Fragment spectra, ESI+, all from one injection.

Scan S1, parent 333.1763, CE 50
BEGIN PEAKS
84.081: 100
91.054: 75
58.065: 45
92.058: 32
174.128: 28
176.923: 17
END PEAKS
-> Fragments with one fitting formula: 174.128 C12H16N+, 91.054 C7H7+, 84.081 C5H10N+, 58.065 C3H8N+. Commonly read as 91.054 (benzyl or tropylium), 84.081 (lysine or pipecolate immonium), though other structures fit. Formula: undetermined. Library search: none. The spectrum may be mixed. It comes off at 15.2 min.

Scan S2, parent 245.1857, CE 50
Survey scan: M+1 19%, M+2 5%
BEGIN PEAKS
86.096: 100 "C5H12N+"
70.065: 18 "C4H8N+"
69.070: 7 "C5H9+"
181.098: 4
98.097: 3
58.065: 3
END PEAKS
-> [M+H]+ of C12H24N2O3; a weak lead is H-Leu-Ile-OH, CCC(C)C(NC(=O)C(N)CC(C)C)C(=O)O or something close to it. It comes off at 15.2 min.

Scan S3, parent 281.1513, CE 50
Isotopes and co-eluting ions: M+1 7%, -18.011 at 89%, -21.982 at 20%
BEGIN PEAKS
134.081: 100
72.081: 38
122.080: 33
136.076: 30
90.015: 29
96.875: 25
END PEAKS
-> Fragments with one fitting formula: 134.081 C5H12NO3+, 72.081 C4H10N+. Formula: undetermined. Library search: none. It comes off at 15.2 min.

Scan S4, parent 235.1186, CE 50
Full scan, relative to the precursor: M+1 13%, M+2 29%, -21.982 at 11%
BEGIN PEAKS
110.071: 100 "C5H8N3+ histidine immonium"
235.119: 49 "C11H15N4O2+ precursor"
70.065: 37 "C4H8N+ pyrrolinium (proline/pyrrolidine immonium)"
85.084: 29
84.081: 21 "C5H10N+"
82.052: 15
88.001: 13
END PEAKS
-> [M+H]+ of C11H14N4O2, probably Cyclo(his-pro), O=C1C(Cc2cnc[nH]2)N=C(O)C2CCCN12. Class: Carboxylic acids and derivatives. It comes off at 15.2 min.
Structure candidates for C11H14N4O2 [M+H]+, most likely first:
  Cyclo(his-pro), O=C1C(Cc2cnc[nH]2)N=C(O)C2CCCN12 (0.88)
  none of these (0.12)

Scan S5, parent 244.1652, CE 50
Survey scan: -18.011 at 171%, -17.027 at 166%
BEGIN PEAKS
70.065: 100 "C4H8N+"
84.081: 35 "C5H10N+"
86.096: 12 "C5H12N+"
55.896: 8
178.800: 8
END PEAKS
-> Ion C11H22N3O3+, likely [M+H]+ of C11H21N3O3; structure open. Class: Carboxylic acids and derivatives. It comes off at 15.2 min.

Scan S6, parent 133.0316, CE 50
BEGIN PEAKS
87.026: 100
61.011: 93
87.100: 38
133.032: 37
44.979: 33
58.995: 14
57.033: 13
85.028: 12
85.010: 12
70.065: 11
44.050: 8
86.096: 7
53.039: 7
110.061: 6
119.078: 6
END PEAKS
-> Mass differences fit CH2O2 to 87.026. Fragments with one fitting formula: 85.028 C4H5O2+, 57.033 C3H5O+, 53.039 C4H5+. Formula: undetermined. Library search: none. The spectrum may be mixed. It comes off at 15.2 min.

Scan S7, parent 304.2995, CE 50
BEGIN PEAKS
70.065: 100 "C4H8N+"
91.054: 58 "C7H7+"
58.065: 19 "C3H8N+"
304.299: 19 "C21H38N+ precursor"
60.056: 17
175.119: 11
112.087: 11
212.237: 10 "C14H30N+ (loss of C7H8)"
84.044: 7
287.135: 7
244.129: 4
116.071: 3
98.060: 3
158.092: 3
115.087: 2
84.080: 2
END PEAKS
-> [M]+ of C21H38N; a weak lead is Benzododecinium, CCCCCCCCCCCC[N+](C)(C)Cc1ccccc1 or something close to it. The spectrum may be mixed. It comes off at 15.2 min.
Structure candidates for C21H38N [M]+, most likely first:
  Benzododecinium, CCCCCCCCCCCC[N+](C)(C)Cc1ccccc1 (0.66)
  none of these (0.34)

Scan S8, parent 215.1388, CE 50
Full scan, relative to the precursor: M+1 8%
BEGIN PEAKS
70.065: 100 "C4H8N+"
215.140: 2 "C10H19N2O3+ precursor"
72.081: 2
116.071: 2
END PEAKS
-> Likely H-Pro-Val-OH, CC(C)C(NC(=O)C1CCCN1)C(=O)O or a close isomer (C10H18N2O3, [M+H]+). Class: Carboxylic acids and derivatives. It comes off at 15.2 min.
Structure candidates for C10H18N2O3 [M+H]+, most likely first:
  H-Pro-Val-OH, CC(C)C(NC(=O)C1CCCN1)C(=O)O (0.78)
  none of these (0.22)

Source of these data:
Source: Escherichia coli
Instrument: Thermo Orbitrap Exploris 240
Strain: clinical isolate
Dose: 4x MIC
Material: culture supernatant
Time: 0 h
Title: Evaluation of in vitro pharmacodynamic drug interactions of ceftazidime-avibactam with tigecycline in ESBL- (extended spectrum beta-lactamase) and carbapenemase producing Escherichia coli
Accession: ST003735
